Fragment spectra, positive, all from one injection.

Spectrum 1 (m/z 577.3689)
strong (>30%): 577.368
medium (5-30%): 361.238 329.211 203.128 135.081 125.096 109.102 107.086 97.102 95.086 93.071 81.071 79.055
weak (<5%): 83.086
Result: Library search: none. Formula: undetermined. By mass alone: 135.081 C9H11O+, 125.096 C8H13O+, 109.102 C8H13+, 107.086 C8H11+, 97.102 C7H13+, 95.086 C7H11+, 93.071 C7H9+, 83.086 C6H11+, 81.071 C6H9+, 79.055 C6H7+. Retention time: 603 s.

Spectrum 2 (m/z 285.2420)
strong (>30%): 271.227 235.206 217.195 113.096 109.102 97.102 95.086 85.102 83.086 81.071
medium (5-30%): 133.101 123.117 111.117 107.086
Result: Likely formula C17H32O3 ([M+H]+, ion C17H33O3+). Retention time: 604 s.
Fragment ions: m/z 271.227 C16H31O3+ loss of CH2 | m/z 235.206 C16H27O+ loss of CH6O2 | m/z 217.195 C16H25+ loss of CH8O3 | m/z 133.101 C10H13+ | m/z 123.117 C9H15+ | m/z 113.096 C7H13O+ | m/z 111.117 C8H15+ | m/z 109.102 C8H13+ | m/z 107.086 C8H11+ | m/z 97.102 C7H13+ | m/z 95.086 C7H11+ | m/z 85.102 C6H13+ | m/z 83.086 C6H11+ | m/z 81.071 C6H9+
Structure candidates for C17H32O3 [M+H]+, most likely first: methyl 12-oxohexadecanoate, CCCCC(=O)CCCCCCCCCCC(=O)OC, p=0.10 | methyl 11-oxohexadecanoate, CCCCCC(=O)CCCCCCCCCC(=O)OC, p=0.03 | none of these, p=0.87

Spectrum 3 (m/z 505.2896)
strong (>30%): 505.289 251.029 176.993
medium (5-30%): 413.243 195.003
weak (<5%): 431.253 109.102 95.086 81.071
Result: A weak lead: LPG O-17:1, C23H47O8P, [M+Na]+. This ion alone may not settle the call. Retention time: 605 s.
Fragment ions: m/z 505.289 C23H47NaO8P+ (precursor) | m/z 431.253 C20H41NaO6P+ loss of C3H6O2 | m/z 413.243 C20H39NaO5P+ loss of C3H8O3 | m/z 251.029 C6H13NaO7P+ | m/z 195.003 C3H9NaO6P+ | m/z 176.993 C3H7NaO5P+ | m/z 109.102 C8H13+ | m/z 95.086 C7H11+ | m/z 81.071 C6H9+

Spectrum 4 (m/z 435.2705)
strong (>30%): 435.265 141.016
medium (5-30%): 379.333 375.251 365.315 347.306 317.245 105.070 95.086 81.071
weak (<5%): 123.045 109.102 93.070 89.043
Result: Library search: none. Formula: undetermined. Mass differences fit C2H4O2 to 375.251. By mass alone: 123.045 C7H7O2+, 109.102 C8H13+, 105.070 C8H9+, 95.086 C7H11+, 93.070 C7H9+, 81.071 C6H9+. Retention time: 607 s.

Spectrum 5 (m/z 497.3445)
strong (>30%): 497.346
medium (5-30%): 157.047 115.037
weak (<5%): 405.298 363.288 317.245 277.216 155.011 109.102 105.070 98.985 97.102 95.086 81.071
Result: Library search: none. Ranked ion formulas (unconfirmed): C26H50NaO7+ (87% of fragment height). By mass alone: 109.102 C8H13+, 105.070 C8H9+, 97.102 C7H13+, 95.086 C7H11+, 81.071 C6H9+. Retention time: 609 s.

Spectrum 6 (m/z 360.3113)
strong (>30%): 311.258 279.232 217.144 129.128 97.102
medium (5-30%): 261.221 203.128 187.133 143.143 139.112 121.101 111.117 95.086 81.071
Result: Likely formula C20H38O4 ([M+NH4]+, ion C20H42NO4+). Retention time: 612 s.
Fragment ions: m/z 311.258 C19H35O3+ loss of CH7NO | m/z 279.232 C18H31O2+ loss of C2H11NO2 | m/z 261.221 C18H29O+ loss of C2H13NO3 | m/z 217.144 C11H21O4+ | m/z 203.128 C10H19O4+ | m/z 187.133 C10H19O3+ | m/z 143.143 C9H19O+ | m/z 139.112 C9H15O+ | m/z 129.128 C8H17O+ | m/z 121.101 C9H13+ | m/z 111.117 C8H15+ | m/z 97.102 C7H13+ | m/z 95.086 C7H11+ | m/z 81.071 C6H9+

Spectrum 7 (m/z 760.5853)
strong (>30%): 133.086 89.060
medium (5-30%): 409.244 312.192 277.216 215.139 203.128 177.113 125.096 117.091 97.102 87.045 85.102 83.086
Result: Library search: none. Formula: undetermined. By mass alone: 133.086 C6H13O3+, 117.091 C6H13O2+, 97.102 C7H13+, 89.060 C4H9O2+, 87.045 C4H7O2+, 85.102 C6H13+, 83.086 C6H11+. Retention time: 613 s.

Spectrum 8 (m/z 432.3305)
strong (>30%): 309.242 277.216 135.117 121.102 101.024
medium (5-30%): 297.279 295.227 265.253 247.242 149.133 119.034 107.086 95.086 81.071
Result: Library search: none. Formula: undetermined. By mass alone: 149.133 C11H17+, 135.117 C10H15+, 121.102 C9H13+, 119.034 C4H7O4+, 107.086 C8H11+, 101.024 C4H5O3+, 95.086 C7H11+, 81.071 C6H9+. Retention time: 619 s.

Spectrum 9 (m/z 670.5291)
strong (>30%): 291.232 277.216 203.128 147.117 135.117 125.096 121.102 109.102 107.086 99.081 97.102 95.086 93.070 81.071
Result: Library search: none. Formula: undetermined. By mass alone: 147.117 C11H15+, 135.117 C10H15+, 125.096 C8H13O+, 121.102 C9H13+, 109.102 C8H13+, 107.086 C8H11+, 99.081 C6H11O+, 97.102 C7H13+, 95.086 C7H11+, 93.070 C7H9+, 81.071 C6H9+. Retention time: 629 s.

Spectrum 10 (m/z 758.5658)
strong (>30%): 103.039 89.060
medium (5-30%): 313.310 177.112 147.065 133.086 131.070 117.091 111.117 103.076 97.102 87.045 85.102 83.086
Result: [M+NH4]+ of C38H76O13; a weak lead is CCCCCCCCCCCCCCCCOCCOCCOCCOCCOCCOCCOCCOCCOCCOCCOCC(=O)O or something close to it. Retention time: 635 s.
Fragment ions: m/z 313.310 C20H41O2+ | m/z 177.112 C8H17O4+ | m/z 147.065 C6H11O4+ | m/z 133.086 C6H13O3+ | m/z 131.070 C6H11O3+ | m/z 117.091 C6H13O2+ | m/z 111.117 C8H15+ | m/z 103.076 C5H11O2+ | m/z 103.039 C4H7O3+ | m/z 97.102 C7H13+ | m/z 89.060 C4H9O2+ | m/z 87.045 C4H7O2+ | m/z 85.102 C6H13+ | m/z 83.086 C6H11+
Structure candidates for C38H76O13 [M+NH4]+, most likely first: CCCCCCCCCCCCCCCCOCCOCCOCCOCCOCCOCCOCCOCCOCCOCCOCC(=O)O, p=0.66 | none of these, p=0.34

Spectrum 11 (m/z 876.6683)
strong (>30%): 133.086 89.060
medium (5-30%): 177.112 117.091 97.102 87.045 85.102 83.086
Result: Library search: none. Formula: undetermined. By mass alone: 133.086 C6H13O3+, 117.091 C6H13O2+, 97.102 C7H13+, 89.060 C4H9O2+, 87.045 C4H7O2+, 85.102 C6H13+, 83.086 C6H11+. Retention time: 635 s.

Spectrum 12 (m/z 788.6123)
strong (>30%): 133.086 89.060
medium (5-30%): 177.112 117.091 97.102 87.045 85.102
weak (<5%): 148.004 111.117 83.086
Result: [M+NH4]+ of C40H82O13; a weak lead is CCCCCCCCCCCCCCCCOCCOCCOCCOCCOCCOCCOCCOCCOCCOCCOCCOCCO or something close to it. Class: Organooxygen compounds. Retention time: 637 s.
Fragment ions: m/z 177.112 C8H17O4+ | m/z 133.086 C6H13O3+ | m/z 117.091 C6H13O2+ | m/z 111.117 C8H15+ | m/z 97.102 C7H13+ | m/z 89.060 C4H9O2+ | m/z 87.045 C4H7O2+ | m/z 85.102 C6H13+ | m/z 83.086 C6H11+
Structure candidates for C40H82O13 [M+NH4]+, most likely first: CCCCCCCCCCCCCCCCOCCOCCOCCOCCOCCOCCOCCOCCOCCOCCOCCOCCO, p=0.38 | CCCCCCCCC(CCCCCC)COCCOCCOCCOCCOCCOCCOCCOCCOCCOCCOCCOCCO, p=0.05 | CCCCCCCCCCCCC(CC)COCCOCCOCCOCCOCCOCCOCCOCCOCCOCCOCCOCCO, p=0.04 | none of these, p=0.53

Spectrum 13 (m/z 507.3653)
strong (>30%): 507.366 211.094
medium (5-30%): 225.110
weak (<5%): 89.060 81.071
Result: Tentative composition C28H52NaO6+. This ion alone may not settle the call. Retention time: 642 s.
Fragment ions: m/z 507.366 C28H52NaO6+ (precursor) | m/z 225.110 C10H18NaO4+ | m/z 211.094 C9H16NaO4+ | m/z 81.071 C6H9+

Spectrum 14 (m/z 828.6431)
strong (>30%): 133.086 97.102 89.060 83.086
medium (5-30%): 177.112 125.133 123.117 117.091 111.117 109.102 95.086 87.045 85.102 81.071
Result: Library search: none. Formula: undetermined. By mass alone: 133.086 C6H13O3+, 125.133 C9H17+, 123.117 C9H15+, 117.091 C6H13O2+, 111.117 C8H15+, 109.102 C8H13+, 97.102 C7H13+, 95.086 C7H11+, 89.060 C4H9O2+, 87.045 C4H7O2+, 85.102 C6H13+, 83.086 C6H11+, 81.071 C6H9+. Retention time: 644 s.

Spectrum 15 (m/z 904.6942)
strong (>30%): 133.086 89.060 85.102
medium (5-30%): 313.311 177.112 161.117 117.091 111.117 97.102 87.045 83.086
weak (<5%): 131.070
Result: Likely formula C46H94O15 ([M+NH4]+, ion C46H98NO15+). Class: Organooxygen compounds. Retention time: 647 s.
Fragment ions: m/z 313.311 C20H41O2+ | m/z 177.112 C8H17O4+ | m/z 161.117 C8H17O3+ | m/z 133.086 C6H13O3+ | m/z 131.070 C6H11O3+ | m/z 117.091 C6H13O2+ | m/z 111.117 C8H15+ | m/z 97.102 C7H13+ | m/z 89.060 C4H9O2+ | m/z 87.045 C4H7O2+ | m/z 85.102 C6H13+ | m/z 83.086 C6H11+
Structure candidates for C46H94O15 [M+NH4]+, most likely first: CCCCCCCCCCCCCCCCCCOCCOCCOCCOCCOCCOCCOCCOCCOCCOCCOCCOCCOCCOCCO, p=0.48 | none of these, p=0.52

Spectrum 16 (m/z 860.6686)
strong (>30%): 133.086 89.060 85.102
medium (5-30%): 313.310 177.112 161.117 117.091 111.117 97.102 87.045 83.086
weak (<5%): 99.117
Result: [M+NH4]+ of C44H90O14; a weak lead is CCCCCCCCCCCCCCCCCCOCCOCCOCCOCCOCCOCCOCCOCCOCCOCCOCCOCCOCCO or something close to it. Class: Organooxygen compounds. Retention time: 648 s.
Fragment ions: m/z 313.310 C20H41O2+ | m/z 177.112 C8H17O4+ | m/z 161.117 C8H17O3+ | m/z 133.086 C6H13O3+ | m/z 117.091 C6H13O2+ | m/z 111.117 C8H15+ | m/z 99.117 C7H15+ | m/z 97.102 C7H13+ | m/z 89.060 C4H9O2+ | m/z 87.045 C4H7O2+ | m/z 85.102 C6H13+ | m/z 83.086 C6H11+

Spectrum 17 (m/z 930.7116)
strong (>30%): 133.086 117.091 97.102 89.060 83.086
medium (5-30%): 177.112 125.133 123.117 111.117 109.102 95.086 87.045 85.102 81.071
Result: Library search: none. Formula: undetermined. By mass alone: 133.086 C6H13O3+, 125.133 C9H17+, 123.117 C9H15+, 117.091 C6H13O2+, 111.117 C8H15+, 109.102 C8H13+, 97.102 C7H13+, 95.086 C7H11+, 89.060 C4H9O2+, 87.045 C4H7O2+, 85.102 C6H13+, 83.086 C6H11+, 81.071 C6H9+. Retention time: 649 s.

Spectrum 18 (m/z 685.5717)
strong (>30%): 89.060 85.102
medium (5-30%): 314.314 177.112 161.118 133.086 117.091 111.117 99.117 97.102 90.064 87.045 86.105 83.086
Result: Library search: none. Formula: undetermined. By mass alone: 161.118 C8H17O3+, 133.086 C6H13O3+, 117.091 C6H13O2+, 111.117 C8H15+, 99.117 C7H15+, 97.102 C7H13+, 89.060 C4H9O2+, 87.045 C4H7O2+, 85.102 C6H13+, 83.086 C6H11+. Retention time: 653 s.

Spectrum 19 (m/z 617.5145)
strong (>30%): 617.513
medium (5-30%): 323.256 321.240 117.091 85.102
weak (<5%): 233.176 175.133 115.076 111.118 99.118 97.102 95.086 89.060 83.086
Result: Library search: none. Formula: undetermined. By mass alone: 117.091 C6H13O2+, 115.076 C6H11O2+, 111.118 C8H15+, 99.118 C7H15+, 97.102 C7H13+, 95.086 C7H11+, 89.060 C4H9O2+, 85.102 C6H13+, 83.086 C6H11+. Retention time: 750 s.

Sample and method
Sample origin: Mus musculus
Mass spectrometer: Q Exactive
Preparation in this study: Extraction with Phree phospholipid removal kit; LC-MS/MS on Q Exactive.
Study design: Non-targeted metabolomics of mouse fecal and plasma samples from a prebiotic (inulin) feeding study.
Material: feces
Treatment: inulin prebiotic
Extract: Phree phospholipid removal kit
Data set: Plasma and Fecal Samples
Keywords: metabolomics, plasma
